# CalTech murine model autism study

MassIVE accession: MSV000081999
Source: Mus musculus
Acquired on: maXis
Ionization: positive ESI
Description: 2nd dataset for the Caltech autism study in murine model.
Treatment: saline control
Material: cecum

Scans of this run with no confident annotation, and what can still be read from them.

spec = Spectrum(id=1, precursor_mz=358.2699, rt_s=175, msms=[(86.0966, 700, "C5H12N+"), (93.0695, 77, "C7H9+"), (120.0791, 83), (132.0942, 75), (143.0826, 69), (143.1104, 74), (170.0613, 366), (171.1863, 112, "C10H23N2+ (loss of C8H13NO4)"), (183.0663, 60), (187.0827, 62), (199.1797, 503, "C11H23N2O+ (loss of C7H13NO3)"), (215.1416, 97), (225.0637, 69), (227.1745, 999, "C12H23N2O2+ (loss of C6H13NO2)"), (228.1747, 66, "C16H22N+ (loss of C2H14N2O4)"), (229.1792, 69), (245.1884, 234, "C15H23N3+•"), (264.2380, 65), (268.1670, 66), (282.0394, 62), (287.1441, 66), (313.6835, 63), (339.0871, 111), (341.0618, 137), (350.1657, 62), (356.1820, 114), (356.2155, 82), (358.2696, 397, "precursor")])
Annotation: Tentative composition C18H36N3O4+.
Ranked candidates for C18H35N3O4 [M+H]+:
Leu-leu-leu, CC(C)CC(N)C(=O)NC(CC(C)C)C(=O)NC(CC(C)C)C(=O)O, p=0.14
Ile-Ile-Ile, CCC(C)C(N)C(=O)NC(C(=O)NC(C(=O)O)C(C)CC)C(C)CC, p=0.07
Ile-Ile-Leu, CCC(C)C(N)C(=O)NC(C(=O)NC(CC(C)C)C(=O)O)C(C)CC, p=0.05
Leu-Ile-Ile, CCC(C)C(NC(=O)C(NC(=O)C(N)CC(C)C)C(C)CC)C(=O)O, p=0.05
Leu-Leu-Ile, CCC(C)C(NC(=O)C(CC(C)C)NC(=O)C(N)CC(C)C)C(=O)O, p=0.04
none of these, p=0.65

spec = Spectrum(id=2, precursor_mz=358.2698, rt_s=176, msms=[(85.0288, 51, "C4H5O2+"), (86.0957, 395, "C5H12N+"), (94.0704, 45), (103.0398, 53, "C4H7O3+"), (110.0714, 57, "C5H8N3+"), (122.0932, 51, "C3H12N3O2+"), (132.1014, 80, "C6H14NO2+"), (170.0295, 56), (170.0596, 234, "C11H8NO+ (loss of C7H28N2O3)"), (171.0864, 49), (185.1197, 45), (199.1832, 455), (200.1800, 57), (211.1795, 57, "C12H23N2O+ (loss of C6H13NO3)"), (214.0415, 45), (215.0770, 47), (227.1744, 999, "C12H23N2O2+ (loss of C6H13NO2)"), (228.1788, 117), (245.1803, 99), (268.1038, 46), (287.1379, 92), (308.1721, 66), (340.2615, 75), (348.2487, 62), (349.1375, 45), (356.1335, 55), (356.1671, 75), (358.2709, 458, "precursor")])
Annotation: Ion C18H36N3O4+, likely [M+H]+ of C18H35N3O4; structure open.
Ranked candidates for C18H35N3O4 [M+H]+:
Leu-leu-leu, CC(C)CC(N)C(=O)NC(CC(C)C)C(=O)NC(CC(C)C)C(=O)O, p=0.09
Leu-Ile-Ile, CCC(C)C(NC(=O)C(NC(=O)C(N)CC(C)C)C(C)CC)C(=O)O, p=0.06
Ile-Ile-Ile, CCC(C)C(N)C(=O)NC(C(=O)NC(C(=O)O)C(C)CC)C(C)CC, p=0.06
Ile-Ile-Leu, CCC(C)C(N)C(=O)NC(C(=O)NC(CC(C)C)C(=O)O)C(C)CC, p=0.05
Ile-Leu-Leu, CCC(C)C(N)C(=O)NC(CC(C)C)C(=O)NC(CC(C)C)C(=O)O, p=0.04
none of these, p=0.70

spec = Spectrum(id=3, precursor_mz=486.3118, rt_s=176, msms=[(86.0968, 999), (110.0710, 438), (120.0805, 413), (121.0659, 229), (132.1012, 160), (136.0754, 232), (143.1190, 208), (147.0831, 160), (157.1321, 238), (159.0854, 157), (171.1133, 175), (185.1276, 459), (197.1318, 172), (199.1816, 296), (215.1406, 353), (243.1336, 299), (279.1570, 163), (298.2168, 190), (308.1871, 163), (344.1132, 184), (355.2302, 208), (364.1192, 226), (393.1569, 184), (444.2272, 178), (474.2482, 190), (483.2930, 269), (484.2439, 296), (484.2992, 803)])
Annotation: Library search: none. No confident formula. Low-mass fragments fit 171.1133 C8H15N2O2+, 136.0754 C8H10NO+, 120.0805 C8H10N+, 110.0710 C5H8N3+, 86.0968 C5H12N+. Possible markers: 136.0754 (tyrosine immonium), 120.0805 (phenylalanine immonium), 110.0710 (histidine immonium).

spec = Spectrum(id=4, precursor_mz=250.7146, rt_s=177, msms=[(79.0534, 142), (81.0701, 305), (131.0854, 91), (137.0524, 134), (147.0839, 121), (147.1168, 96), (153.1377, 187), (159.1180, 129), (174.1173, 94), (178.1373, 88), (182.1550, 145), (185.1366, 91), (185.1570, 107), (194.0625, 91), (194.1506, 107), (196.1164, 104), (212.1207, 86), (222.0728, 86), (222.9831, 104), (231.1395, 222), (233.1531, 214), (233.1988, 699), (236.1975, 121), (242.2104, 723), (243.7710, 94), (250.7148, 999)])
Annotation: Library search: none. No confident formula.

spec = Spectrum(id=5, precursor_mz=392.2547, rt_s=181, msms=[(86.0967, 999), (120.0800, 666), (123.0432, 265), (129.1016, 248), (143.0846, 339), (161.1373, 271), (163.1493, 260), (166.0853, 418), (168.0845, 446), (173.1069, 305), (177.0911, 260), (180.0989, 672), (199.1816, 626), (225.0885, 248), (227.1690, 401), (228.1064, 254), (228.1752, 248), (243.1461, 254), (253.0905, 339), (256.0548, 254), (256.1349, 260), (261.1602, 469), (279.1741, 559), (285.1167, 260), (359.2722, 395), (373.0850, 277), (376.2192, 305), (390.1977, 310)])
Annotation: Tentative composition C21H34N3O4+.

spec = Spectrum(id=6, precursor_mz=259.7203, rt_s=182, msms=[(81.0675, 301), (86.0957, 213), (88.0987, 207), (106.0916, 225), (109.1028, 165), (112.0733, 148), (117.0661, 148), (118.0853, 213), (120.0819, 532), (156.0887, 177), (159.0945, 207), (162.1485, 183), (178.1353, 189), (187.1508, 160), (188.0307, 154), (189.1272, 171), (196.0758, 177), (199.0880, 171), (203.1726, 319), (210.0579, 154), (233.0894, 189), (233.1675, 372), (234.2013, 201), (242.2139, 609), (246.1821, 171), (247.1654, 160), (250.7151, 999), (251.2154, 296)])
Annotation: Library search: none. No confident formula.

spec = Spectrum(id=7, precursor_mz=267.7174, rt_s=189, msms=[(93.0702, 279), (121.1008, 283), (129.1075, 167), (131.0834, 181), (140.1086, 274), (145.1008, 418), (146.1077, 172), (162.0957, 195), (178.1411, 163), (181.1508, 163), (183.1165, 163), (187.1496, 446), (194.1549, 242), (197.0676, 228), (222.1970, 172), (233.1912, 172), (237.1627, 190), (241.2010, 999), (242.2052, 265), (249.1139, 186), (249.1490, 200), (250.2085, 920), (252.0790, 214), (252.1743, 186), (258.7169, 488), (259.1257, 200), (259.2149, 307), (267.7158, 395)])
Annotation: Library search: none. No confident formula.

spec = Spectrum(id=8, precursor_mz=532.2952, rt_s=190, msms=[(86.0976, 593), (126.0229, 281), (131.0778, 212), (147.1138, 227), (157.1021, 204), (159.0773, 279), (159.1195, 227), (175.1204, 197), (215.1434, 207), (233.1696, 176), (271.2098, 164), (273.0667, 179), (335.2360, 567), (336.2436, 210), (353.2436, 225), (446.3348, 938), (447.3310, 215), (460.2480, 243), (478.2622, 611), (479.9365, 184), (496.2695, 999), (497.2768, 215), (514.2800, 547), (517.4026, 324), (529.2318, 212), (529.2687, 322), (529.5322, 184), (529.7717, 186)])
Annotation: Tentative composition C26H46NO8S+. This scan alone may not settle the call.
